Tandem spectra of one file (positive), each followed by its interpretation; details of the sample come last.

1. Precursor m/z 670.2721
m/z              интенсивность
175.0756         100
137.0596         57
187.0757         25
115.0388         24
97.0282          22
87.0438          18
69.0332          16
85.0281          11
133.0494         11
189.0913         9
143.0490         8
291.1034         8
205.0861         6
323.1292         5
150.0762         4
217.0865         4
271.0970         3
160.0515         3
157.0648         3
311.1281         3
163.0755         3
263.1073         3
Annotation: [M+NH4]+ of C31H40O15; a weak lead is COc1cc(C2OCC3C(c4ccc(OC5OC(COC6OCC(O)(CO)C6O)C(O)C(O)C5O)c(OC)c4)OCC23)ccc1O or something close to it. Likely class: Lignan glycosides. Estimated probability 0.52.
Chance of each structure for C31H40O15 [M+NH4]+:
  COc1cc(C2OCC3C(c4ccc(OC5OCC(O)(CO)C5O)c(OC)c4)OCC23)ccc1OC1OC(CO)C(O)C(O)C1O 24%
  COc1cc(C2OCC3C(c4ccc(OC5OC(COC6OCC(O)(CO)C6O)C(O)C(O)C5O)c(OC)c4)OCC23)ccc1O 6%
  COc1cc(C2OCC3C(c4ccc(OC5OC(CO)C(O)C(O)C5OC5OCC(O)(CO)C5O)c(OC)c4)OCC23)ccc1O 5%
  other 65%
Fragment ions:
  m/z 69.0332 C4H5O+
  m/z 85.0281 C4H5O2+
  m/z 87.0438 C4H7O2+
  m/z 97.0282 C5H5O2+
  m/z 115.0388 C5H7O3+
  m/z 133.0494 C5H9O4+
  m/z 137.0596 C8H9O2+
  m/z 143.0490 C10H7O+
  m/z 175.0756 C11H11O2+
  m/z 187.0757 C12H11O2+
  m/z 189.0913 C12H13O2+
  m/z 205.0861 C12H13O3+

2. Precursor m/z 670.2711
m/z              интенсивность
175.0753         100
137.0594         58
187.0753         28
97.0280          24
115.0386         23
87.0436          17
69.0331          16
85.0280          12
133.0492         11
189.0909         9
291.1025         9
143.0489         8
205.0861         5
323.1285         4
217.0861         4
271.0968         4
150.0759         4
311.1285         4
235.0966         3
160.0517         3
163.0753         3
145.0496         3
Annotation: [M+NH4]+ of C31H40O15; a weak lead is COc1cc(C2OCC3C(c4ccc(OC5OC(COC6OCC(O)(CO)C6O)C(O)C(O)C5O)c(OC)c4)OCC23)ccc1O or something close to it. Likely class: Lignan glycosides. Estimated probability 0.52.
Chance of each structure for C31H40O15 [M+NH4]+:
  COc1cc(C2OCC3C(c4ccc(OC5OCC(O)(CO)C5O)c(OC)c4)OCC23)ccc1OC1OC(CO)C(O)C(O)C1O 24%
  COc1cc(C2OCC3C(c4ccc(OC5OC(COC6OCC(O)(CO)C6O)C(O)C(O)C5O)c(OC)c4)OCC23)ccc1O 6%
  COc1cc(C2OCC3C(c4ccc(OC5OC(CO)C(O)C(O)C5OC5OCC(O)(CO)C5O)c(OC)c4)OCC23)ccc1O 5%
  other 65%
Fragment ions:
  m/z 69.0331 C4H5O+
  m/z 85.0280 C4H5O2+
  m/z 87.0436 C4H7O2+
  m/z 97.0280 C5H5O2+
  m/z 115.0386 C5H7O3+
  m/z 133.0492 C5H9O4+
  m/z 137.0594 C8H9O2+
  m/z 143.0489 C10H7O+
  m/z 175.0753 C11H11O2+
  m/z 187.0753 C12H11O2+
  m/z 189.0909 C12H13O2+
  m/z 205.0861 C12H13O3+
  m/z 217.0861 C13H13O3+
  m/z 271.0968 C16H15O4+

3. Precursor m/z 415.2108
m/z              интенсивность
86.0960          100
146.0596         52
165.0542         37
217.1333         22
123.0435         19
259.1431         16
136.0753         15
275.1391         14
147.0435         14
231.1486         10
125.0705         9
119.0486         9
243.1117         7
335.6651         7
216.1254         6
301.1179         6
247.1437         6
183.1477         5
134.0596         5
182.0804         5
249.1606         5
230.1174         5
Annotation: By mass alone: 136.0753 C8H10NO+, 125.0705 C6H9N2O+, 123.0435 C7H7O2+, 86.0960 C5H12N+. Often a marker: 136.0753 (tyrosine immonium), 86.0960 (leucine or isoleucine immonium); isomers are possible.

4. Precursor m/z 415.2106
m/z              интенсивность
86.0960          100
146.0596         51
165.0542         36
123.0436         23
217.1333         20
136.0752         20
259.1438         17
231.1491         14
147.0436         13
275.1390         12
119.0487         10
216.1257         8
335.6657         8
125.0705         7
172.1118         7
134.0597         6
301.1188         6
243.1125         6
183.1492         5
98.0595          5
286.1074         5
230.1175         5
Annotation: By mass alone: 172.1118 C12H14N+, 136.0752 C8H10NO+, 125.0705 C6H9N2O+, 123.0436 C7H7O2+, 86.0960 C5H12N+. Often a marker: 136.0752 (tyrosine immonium), 86.0960 (leucine or isoleucine immonium); isomers are possible.

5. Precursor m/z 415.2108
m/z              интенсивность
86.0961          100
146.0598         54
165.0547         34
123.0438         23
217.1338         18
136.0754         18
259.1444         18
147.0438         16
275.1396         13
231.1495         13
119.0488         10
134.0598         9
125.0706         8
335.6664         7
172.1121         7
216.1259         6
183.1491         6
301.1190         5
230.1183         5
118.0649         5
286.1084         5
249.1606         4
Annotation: By mass alone: 172.1121 C12H14N+, 136.0754 C8H10NO+, 125.0706 C6H9N2O+, 123.0438 C7H7O2+, 118.0649 C8H8N+, 86.0961 C5H12N+. Often a marker: 136.0754 (tyrosine immonium), 86.0961 (leucine or isoleucine immonium); isomers are possible.

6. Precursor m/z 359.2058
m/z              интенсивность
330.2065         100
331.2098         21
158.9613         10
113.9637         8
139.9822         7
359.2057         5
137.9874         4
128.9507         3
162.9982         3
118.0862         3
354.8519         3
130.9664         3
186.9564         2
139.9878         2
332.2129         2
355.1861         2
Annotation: Tentative composition C21H28NO4+. What was isolated is the M+1 isotope of that ion. Estimated probability 0.81.

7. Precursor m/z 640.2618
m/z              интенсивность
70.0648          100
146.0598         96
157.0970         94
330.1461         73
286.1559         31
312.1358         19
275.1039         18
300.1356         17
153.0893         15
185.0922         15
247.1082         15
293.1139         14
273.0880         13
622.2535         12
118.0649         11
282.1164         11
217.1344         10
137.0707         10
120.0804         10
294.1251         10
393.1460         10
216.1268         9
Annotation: By mass alone: 157.0970 C7H13N2O2+, 137.0707 C7H9N2O+, 120.0804 C8H10N+, 118.0649 C8H8N+, 70.0648 C4H8N+. Often a marker: 70.0648 (proline immonium); isomers are possible.

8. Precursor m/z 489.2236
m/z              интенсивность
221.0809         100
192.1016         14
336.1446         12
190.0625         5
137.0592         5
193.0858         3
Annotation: Ion C25H33N2O8+, likely [M+H]+ of C25H32N2O8; structure open. Estimated probability 0.88.
Fragment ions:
  m/z 137.0592 C8H9O2+
  m/z 192.1016 C11H14NO2+
  m/z 221.0809 C12H13O4+
  m/z 336.1446 C17H22NO6+

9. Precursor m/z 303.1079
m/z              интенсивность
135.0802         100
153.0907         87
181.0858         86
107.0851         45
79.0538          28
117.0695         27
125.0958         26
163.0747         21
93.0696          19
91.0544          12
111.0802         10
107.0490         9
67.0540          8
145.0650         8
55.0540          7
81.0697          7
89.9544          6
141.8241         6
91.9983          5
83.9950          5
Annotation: [M+H]+ of C13H18O8; a weak lead is 2-methylidene-3-(6-oxalooxyhexyl)butanedioic acid, C=C(C(=O)O)C(CCCCCCOC(=O)C(=O)O)C(=O)O or something close to it. Likely class: Carboxylic acids and derivatives. Estimated probability 0.56.
Fragment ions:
  m/z 55.0540 C4H7+
  m/z 67.0540 C5H7+
  m/z 79.0538 C6H7+
  m/z 81.0697 C6H9+
  m/z 91.0544 C7H7+
  m/z 93.0696 C7H9+
  m/z 107.0490 C7H7O+
  m/z 107.0851 C8H11+
  m/z 111.0802 C7H11O+
  m/z 117.0695 C9H9+
  m/z 125.0958 C8H13O+
  m/z 135.0802 C9H11O+
  m/z 145.0650 C10H9O+
  m/z 153.0907 C9H13O2+
  m/z 163.0747 C10H11O2+
  m/z 181.0858 C10H13O3+

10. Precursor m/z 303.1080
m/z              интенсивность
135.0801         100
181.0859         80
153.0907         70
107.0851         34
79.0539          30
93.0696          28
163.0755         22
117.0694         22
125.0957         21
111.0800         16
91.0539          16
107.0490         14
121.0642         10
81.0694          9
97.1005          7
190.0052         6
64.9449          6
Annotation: [M+H]+ of C13H18O8; a weak lead is 2-methylidene-3-(6-oxalooxyhexyl)butanedioic acid, C=C(C(=O)O)C(CCCCCCOC(=O)C(=O)O)C(=O)O or something close to it. Likely class: Carboxylic acids and derivatives. Estimated probability 0.56.
Fragment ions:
  m/z 79.0539 C6H7+
  m/z 81.0694 C6H9+
  m/z 91.0539 C7H7+
  m/z 93.0696 C7H9+
  m/z 97.1005 C7H13+
  m/z 107.0490 C7H7O+
  m/z 107.0851 C8H11+
  m/z 111.0800 C7H11O+
  m/z 117.0694 C9H9+
  m/z 121.0642 C8H9O+
  m/z 125.0957 C8H13O+
  m/z 135.0801 C9H11O+
  m/z 153.0907 C9H13O2+
  m/z 163.0755 C10H11O2+
  m/z 181.0859 C10H13O3+

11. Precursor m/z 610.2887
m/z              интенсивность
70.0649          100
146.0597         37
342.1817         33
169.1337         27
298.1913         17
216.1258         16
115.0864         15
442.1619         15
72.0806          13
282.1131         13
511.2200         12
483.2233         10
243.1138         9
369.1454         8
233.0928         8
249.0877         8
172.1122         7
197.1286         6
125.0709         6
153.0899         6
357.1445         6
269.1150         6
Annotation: Ion C31H40N5O8+, likely [M+H]+ of C31H39N5O8; structure open. Estimated probability 0.79.
Chance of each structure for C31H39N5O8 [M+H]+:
  CC(C)C(N)C(=O)N1CCCC1C(=O)NC1C(=O)NC(CO)C(=O)NC(C(=O)O)Cc2ccc(cc2)OC1c1ccccc1 (in silico) 11%
  other 89%
Fragment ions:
  m/z 70.0649 C4H8N+
  m/z 72.0806 C4H10N+
  m/z 115.0864 C5H11N2O+
  m/z 125.0709 C6H9N2O+
  m/z 146.0597 C9H8NO+
  m/z 153.0899 C9H13O2+
  m/z 169.1337 C9H17N2O+
  m/z 172.1122 C12H14N+
  m/z 197.1286 C10H17N2O2+
  m/z 216.1258 C13H16N2O+•
  m/z 298.1913 C18H24N3O+
  m/z 342.1817 C21H26O4+•
  m/z 357.1445 C19H21N2O5+
  m/z 442.1619 C24H26O8+•
  m/z 483.2233 C25H31N4O6+

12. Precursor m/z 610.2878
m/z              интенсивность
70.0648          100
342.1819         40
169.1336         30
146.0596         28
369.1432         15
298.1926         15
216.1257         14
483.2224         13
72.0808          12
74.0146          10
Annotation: Ion C31H40N5O8+, likely [M+H]+ of C31H39N5O8; structure open. A better scan would help confirm this. Estimated probability 0.74.
Fragment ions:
  m/z 70.0648 C4H8N+
  m/z 72.0808 C4H10N+
  m/z 146.0596 C9H8NO+
  m/z 169.1336 C9H17N2O+
  m/z 216.1257 C13H16N2O+•
  m/z 298.1926 C20H26O2+•
  m/z 342.1819 C21H26O4+•
  m/z 369.1432 C20H21N2O5+
  m/z 483.2224 C25H31N4O6+

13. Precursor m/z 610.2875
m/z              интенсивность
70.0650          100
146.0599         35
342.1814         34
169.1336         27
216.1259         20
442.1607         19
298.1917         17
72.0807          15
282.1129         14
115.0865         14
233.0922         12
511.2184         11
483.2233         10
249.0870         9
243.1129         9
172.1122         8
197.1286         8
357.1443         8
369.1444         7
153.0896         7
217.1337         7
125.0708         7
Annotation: Ion C31H40N5O8+, likely [M+H]+ of C31H39N5O8; structure open. Estimated probability 0.79.
Chance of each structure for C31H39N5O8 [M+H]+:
  CC(C)C(N)C(=O)N1CCCC1C(=O)NC1C(=O)NC(CO)C(=O)NC(C(=O)O)Cc2ccc(cc2)OC1c1ccccc1 (in silico) 11%
  other 89%
Fragment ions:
  m/z 70.0650 C4H8N+
  m/z 72.0807 C4H10N+
  m/z 115.0865 C5H11N2O+
  m/z 125.0708 C6H9N2O+
  m/z 146.0599 C9H8NO+
  m/z 169.1336 C9H17N2O+
  m/z 172.1122 C12H14N+
  m/z 197.1286 C10H17N2O2+
  m/z 216.1259 C13H16N2O+•
  m/z 217.1337 C13H17N2O+
  m/z 233.0922 C12H13N2O3+
  m/z 243.1129 C14H15N2O2+
  m/z 249.0870 C12H13N2O4+
  m/z 282.1129 C17H16NO3+
  m/z 298.1917 C18H24N3O+
  m/z 342.1814 C19H24N3O3+
  m/z 357.1443 C19H21N2O5+
  m/z 369.1444 C20H21N2O5+
  m/z 442.1607 C22H24N3O7+
  m/z 483.2233 C25H31N4O6+
  m/z 511.2184 C26H31N4O7+

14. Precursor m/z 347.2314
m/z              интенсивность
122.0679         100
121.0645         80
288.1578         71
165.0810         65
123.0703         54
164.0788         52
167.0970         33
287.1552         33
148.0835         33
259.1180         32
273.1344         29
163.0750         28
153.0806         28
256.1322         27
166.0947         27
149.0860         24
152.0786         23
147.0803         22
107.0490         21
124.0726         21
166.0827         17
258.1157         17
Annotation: Precursor loses C3H9N to 288.1578. By mass alone: 121.0645 C8H9O+, 107.0490 C7H7O+.

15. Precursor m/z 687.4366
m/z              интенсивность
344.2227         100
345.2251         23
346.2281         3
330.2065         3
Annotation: Tentative composition C42H59N2O6+.
